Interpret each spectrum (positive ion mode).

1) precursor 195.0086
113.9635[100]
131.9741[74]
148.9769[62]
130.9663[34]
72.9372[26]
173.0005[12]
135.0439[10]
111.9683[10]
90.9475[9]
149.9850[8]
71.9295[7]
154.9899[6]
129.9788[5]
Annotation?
Likely inorganic or metal-containing ion. It comes off at 638 s.

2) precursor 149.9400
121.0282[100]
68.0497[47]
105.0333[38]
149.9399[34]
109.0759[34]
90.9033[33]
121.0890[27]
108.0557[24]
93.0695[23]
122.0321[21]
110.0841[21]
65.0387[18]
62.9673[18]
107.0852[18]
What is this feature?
Unknown. It comes off at 638 s.

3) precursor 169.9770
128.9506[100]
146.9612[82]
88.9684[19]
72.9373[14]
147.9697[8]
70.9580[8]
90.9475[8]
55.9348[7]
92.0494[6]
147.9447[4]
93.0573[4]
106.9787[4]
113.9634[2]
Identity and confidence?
Likely inorganic or metal-containing ion. It comes off at 638 s.

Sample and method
Acquired on: Q Exactive
This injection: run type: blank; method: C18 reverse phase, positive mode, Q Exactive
Study: ONR Primary - Stool
